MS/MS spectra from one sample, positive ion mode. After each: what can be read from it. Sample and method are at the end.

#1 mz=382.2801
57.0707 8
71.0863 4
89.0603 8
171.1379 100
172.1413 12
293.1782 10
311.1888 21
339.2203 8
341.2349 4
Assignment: By mass alone: 89.0603 C4H9O2+, 57.0707 C4H9+. Formula: undetermined. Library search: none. Retention time: 1244 s.

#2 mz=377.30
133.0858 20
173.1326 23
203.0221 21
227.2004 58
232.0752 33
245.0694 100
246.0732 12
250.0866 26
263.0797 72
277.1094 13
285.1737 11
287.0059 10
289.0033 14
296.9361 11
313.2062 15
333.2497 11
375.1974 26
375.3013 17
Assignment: By mass alone: 173.1326 C13H17+. Formula: undetermined. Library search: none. Retention time: 1244 s.

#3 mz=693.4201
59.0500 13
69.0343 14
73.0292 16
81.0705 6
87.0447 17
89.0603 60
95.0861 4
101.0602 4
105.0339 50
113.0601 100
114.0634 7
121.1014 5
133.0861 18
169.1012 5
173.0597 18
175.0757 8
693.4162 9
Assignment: By mass alone: 133.0861 C6H13O3+, 113.0601 C6H9O2+, 89.0603 C4H9O2+, 87.0447 C4H7O2+, 81.0705 C6H9+, 73.0292 C3H5O2+, 69.0343 C4H5O+, 59.0500 C3H7O+. Often a marker: 133.0861 (polyethylene glycol unit), 89.0603 (polyethylene glycol unit); isomers are possible. Formula: undetermined. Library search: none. Retention time: 1244 s.

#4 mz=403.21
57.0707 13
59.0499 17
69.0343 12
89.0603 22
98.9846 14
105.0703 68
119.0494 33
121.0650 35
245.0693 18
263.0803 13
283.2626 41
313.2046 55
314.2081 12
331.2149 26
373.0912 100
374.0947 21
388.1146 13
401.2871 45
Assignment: By mass alone: 121.0650 C8H9O+, 105.0703 C8H9+, 89.0603 C4H9O2+, 69.0343 C4H5O+, 59.0499 C3H7O+, 57.0707 C4H9+. Often a marker: 89.0603 (polyethylene glycol unit); isomers are possible. Formula: undetermined. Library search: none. Retention time: 1245 s.

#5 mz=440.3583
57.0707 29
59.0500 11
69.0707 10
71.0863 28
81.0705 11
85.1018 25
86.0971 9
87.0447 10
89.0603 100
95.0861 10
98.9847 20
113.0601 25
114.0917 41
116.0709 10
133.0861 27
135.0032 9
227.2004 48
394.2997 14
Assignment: By mass alone: 133.0861 C6H13O3+, 116.0709 C5H10NO2+, 114.0917 C6H12NO+, 113.0601 C6H9O2+, 95.0861 C7H11+, 89.0603 C4H9O2+, 87.0447 C4H7O2+, 86.0971 C5H12N+, 85.1018 C6H13+, 81.0705 C6H9+, 71.0863 C5H11+, 69.0707 C5H9+. Often a marker: 133.0861 (polyethylene glycol unit), 89.0603 (polyethylene glycol unit); isomers are possible. Formula: undetermined. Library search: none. Retention time: 1245 s.

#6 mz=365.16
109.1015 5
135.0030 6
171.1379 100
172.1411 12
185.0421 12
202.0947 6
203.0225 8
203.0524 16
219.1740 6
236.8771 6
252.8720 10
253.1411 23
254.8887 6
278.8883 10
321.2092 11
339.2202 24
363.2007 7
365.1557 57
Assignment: By mass alone: 109.1015 C8H13+. Formula: undetermined. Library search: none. Retention time: 1246 s.

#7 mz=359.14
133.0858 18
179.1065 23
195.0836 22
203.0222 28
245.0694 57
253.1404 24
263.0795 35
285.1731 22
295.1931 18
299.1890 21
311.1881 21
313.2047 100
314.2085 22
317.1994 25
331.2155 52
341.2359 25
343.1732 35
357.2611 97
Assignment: Formula: undetermined. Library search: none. Retention time: 1246 s.

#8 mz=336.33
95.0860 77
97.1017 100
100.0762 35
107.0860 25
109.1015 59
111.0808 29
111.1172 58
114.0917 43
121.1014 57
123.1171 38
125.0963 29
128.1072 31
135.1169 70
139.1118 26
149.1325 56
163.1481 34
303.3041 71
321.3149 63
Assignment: By mass alone: 135.1169 C10H15+, 128.1072 C7H14NO+, 125.0963 C8H13O+, 123.1171 C9H15+, 121.1014 C9H13+, 114.0917 C6H12NO+, 111.1172 C8H15+, 111.0808 C7H11O+, 109.1015 C8H13+, 107.0860 C8H11+, 100.0762 C5H10NO+, 97.1017 C7H13+, 95.0860 C7H11+. Formula: undetermined. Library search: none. Retention time: 1246 s.

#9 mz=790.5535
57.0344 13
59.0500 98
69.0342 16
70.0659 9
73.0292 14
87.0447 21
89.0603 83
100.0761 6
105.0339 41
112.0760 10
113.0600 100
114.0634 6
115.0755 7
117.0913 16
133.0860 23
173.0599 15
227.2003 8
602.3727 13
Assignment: By mass alone: 117.0913 C6H13O2+, 115.0755 C6H11O2+, 113.0600 C6H9O2+, 112.0760 C6H10NO+, 100.0761 C5H10NO+, 89.0603 C4H9O2+, 87.0447 C4H7O2+, 73.0292 C3H5O2+, 70.0659 C4H8N+, 69.0342 C4H5O+, 59.0500 C3H7O+. Often a marker: 89.0603 (polyethylene glycol unit); isomers are possible. Formula: undetermined. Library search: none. Retention time: 1246 s.

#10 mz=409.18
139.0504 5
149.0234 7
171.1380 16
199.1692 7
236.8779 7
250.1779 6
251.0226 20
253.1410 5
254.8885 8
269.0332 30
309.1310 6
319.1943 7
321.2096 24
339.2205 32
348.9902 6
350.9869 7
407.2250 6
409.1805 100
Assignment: By mass alone: 139.0504 C6H7N2O2+. Formula: undetermined. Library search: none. Retention time: 1247 s.

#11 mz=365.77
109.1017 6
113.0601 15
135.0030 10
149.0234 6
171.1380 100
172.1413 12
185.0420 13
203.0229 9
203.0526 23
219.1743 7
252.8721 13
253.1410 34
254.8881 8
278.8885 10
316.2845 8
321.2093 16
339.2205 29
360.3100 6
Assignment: By mass alone: 113.0601 C6H9O2+, 109.1017 C8H13+. Formula: undetermined. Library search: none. Retention time: 1247 s.

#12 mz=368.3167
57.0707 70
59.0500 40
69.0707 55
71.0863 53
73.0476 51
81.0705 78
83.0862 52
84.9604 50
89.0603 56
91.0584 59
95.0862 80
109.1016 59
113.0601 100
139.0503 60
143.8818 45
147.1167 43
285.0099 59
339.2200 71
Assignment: By mass alone: 139.0503 C6H7N2O2+, 113.0601 C6H9O2+, 109.1016 C8H13+, 95.0862 C7H11+, 89.0603 C4H9O2+, 83.0862 C6H11+, 81.0705 C6H9+, 71.0863 C5H11+, 69.0707 C5H9+, 59.0500 C3H7O+, 57.0707 C4H9+. Often a marker: 89.0603 (polyethylene glycol unit); isomers are possible. Formula: undetermined. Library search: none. Retention time: 1247 s.

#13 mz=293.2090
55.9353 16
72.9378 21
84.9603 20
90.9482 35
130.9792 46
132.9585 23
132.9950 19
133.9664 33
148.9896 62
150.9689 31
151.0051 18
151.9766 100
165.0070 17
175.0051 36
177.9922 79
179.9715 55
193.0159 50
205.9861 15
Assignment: Formula: undetermined. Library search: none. Retention time: 1247 s.

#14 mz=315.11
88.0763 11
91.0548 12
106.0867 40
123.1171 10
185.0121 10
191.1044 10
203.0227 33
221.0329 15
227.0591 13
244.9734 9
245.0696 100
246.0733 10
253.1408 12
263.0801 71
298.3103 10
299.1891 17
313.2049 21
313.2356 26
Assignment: By mass alone: 123.1171 C9H15+, 106.0867 C4H12NO2+, 91.0548 C7H7+, 88.0763 C4H10NO+. Formula: undetermined. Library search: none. Retention time: 1248 s.

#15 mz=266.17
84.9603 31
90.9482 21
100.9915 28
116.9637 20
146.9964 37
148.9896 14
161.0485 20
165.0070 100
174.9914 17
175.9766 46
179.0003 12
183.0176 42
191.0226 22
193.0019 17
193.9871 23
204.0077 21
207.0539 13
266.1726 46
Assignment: Formula: undetermined. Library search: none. Retention time: 1249 s.

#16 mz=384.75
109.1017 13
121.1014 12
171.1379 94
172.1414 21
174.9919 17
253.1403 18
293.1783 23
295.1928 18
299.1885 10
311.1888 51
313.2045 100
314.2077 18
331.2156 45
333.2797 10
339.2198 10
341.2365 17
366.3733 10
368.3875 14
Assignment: By mass alone: 121.1014 C9H13+, 109.1017 C8H13+. Formula: undetermined. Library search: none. Retention time: 1249 s.

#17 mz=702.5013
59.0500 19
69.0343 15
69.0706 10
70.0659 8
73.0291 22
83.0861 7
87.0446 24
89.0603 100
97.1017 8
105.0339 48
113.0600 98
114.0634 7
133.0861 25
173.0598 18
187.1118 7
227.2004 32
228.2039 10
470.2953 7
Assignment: By mass alone: 113.0600 C6H9O2+, 97.1017 C7H13+, 89.0603 C4H9O2+, 87.0446 C4H7O2+, 83.0861 C6H11+, 73.0291 C3H5O2+, 70.0659 C4H8N+, 69.0706 C5H9+, 69.0343 C4H5O+, 59.0500 C3H7O+. Often a marker: 89.0603 (polyethylene glycol unit); isomers are possible. Formula: undetermined. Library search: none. Retention time: 1250 s.

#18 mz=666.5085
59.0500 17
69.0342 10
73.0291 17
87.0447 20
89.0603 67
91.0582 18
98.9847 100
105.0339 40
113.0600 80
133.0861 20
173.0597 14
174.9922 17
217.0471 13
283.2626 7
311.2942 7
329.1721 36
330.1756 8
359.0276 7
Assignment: By mass alone: 133.0861 C6H13O3+, 113.0600 C6H9O2+, 89.0603 C4H9O2+, 87.0447 C4H7O2+, 73.0291 C3H5O2+, 69.0342 C4H5O+, 59.0500 C3H7O+. Often a marker: 133.0861 (polyethylene glycol unit), 89.0603 (polyethylene glycol unit); isomers are possible. Formula: undetermined. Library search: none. Retention time: 1251 s.

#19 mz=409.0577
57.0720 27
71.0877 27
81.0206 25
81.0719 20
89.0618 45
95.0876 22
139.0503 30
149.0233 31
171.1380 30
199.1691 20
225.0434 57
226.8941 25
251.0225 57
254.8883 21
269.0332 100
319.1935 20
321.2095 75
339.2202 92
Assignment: By mass alone: 139.0503 C6H7N2O2+. Formula: undetermined. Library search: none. Retention time: 1253 s.

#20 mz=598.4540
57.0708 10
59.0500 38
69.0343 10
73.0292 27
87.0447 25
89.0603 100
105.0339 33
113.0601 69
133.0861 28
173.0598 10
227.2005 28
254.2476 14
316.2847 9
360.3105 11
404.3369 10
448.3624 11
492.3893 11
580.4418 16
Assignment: By mass alone: 133.0861 C6H13O3+, 113.0601 C6H9O2+, 89.0603 C4H9O2+, 87.0447 C4H7O2+, 73.0292 C3H5O2+, 69.0343 C4H5O+, 59.0500 C3H7O+. Often a marker: 133.0861 (polyethylene glycol unit), 89.0603 (polyethylene glycol unit); isomers are possible. Formula: undetermined. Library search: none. Retention time: 1254 s.

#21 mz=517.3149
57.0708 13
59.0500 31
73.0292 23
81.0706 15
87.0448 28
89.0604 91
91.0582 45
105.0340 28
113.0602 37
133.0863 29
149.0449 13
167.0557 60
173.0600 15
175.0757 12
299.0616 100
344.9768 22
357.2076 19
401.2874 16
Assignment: By mass alone: 149.0449 C5H9O5+, 133.0863 C6H13O3+, 113.0602 C6H9O2+, 89.0604 C4H9O2+, 87.0448 C4H7O2+, 81.0706 C6H9+, 73.0292 C3H5O2+, 59.0500 C3H7O+. Often a marker: 133.0863 (polyethylene glycol unit), 89.0604 (polyethylene glycol unit); isomers are possible. Formula: undetermined. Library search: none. Retention time: 1255 s.

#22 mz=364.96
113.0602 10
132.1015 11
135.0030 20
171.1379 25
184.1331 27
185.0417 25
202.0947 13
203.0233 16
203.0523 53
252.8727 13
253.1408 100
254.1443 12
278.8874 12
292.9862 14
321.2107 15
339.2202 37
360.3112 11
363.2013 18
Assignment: By mass alone: 113.0602 C6H9O2+. Formula: undetermined. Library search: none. Retention time: 1256 s.

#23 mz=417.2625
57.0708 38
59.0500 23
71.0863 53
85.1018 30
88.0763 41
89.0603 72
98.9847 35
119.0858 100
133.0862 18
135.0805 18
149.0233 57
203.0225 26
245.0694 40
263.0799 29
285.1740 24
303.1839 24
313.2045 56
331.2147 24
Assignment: By mass alone: 133.0862 C6H13O3+, 119.0858 C9H11+, 89.0603 C4H9O2+, 88.0763 C4H10NO+, 85.1018 C6H13+, 71.0863 C5H11+, 59.0500 C3H7O+. Often a marker: 133.0862 (polyethylene glycol unit), 89.0603 (polyethylene glycol unit); isomers are possible. Formula: undetermined. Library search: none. Retention time: 1257 s.

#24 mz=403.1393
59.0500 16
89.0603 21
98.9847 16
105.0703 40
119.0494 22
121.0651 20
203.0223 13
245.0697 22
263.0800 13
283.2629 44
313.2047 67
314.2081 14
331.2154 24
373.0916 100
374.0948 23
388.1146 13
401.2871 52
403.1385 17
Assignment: By mass alone: 121.0651 C8H9O+, 105.0703 C8H9+, 89.0603 C4H9O2+, 59.0500 C3H7O+. Often a marker: 89.0603 (polyethylene glycol unit); isomers are possible. Formula: undetermined. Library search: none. Retention time: 1258 s.

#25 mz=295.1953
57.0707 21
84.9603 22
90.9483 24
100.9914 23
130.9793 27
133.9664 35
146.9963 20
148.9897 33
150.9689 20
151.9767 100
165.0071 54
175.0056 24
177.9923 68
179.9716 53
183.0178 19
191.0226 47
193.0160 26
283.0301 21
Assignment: Formula: undetermined. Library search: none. Retention time: 1258 s.

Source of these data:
Organism or sample type: Theonella swinhoei
Mass spectrometer: Q Exactive
Preparation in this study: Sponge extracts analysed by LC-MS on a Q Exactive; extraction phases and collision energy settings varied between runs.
Project: Theonella swinhoei (white chemotype)
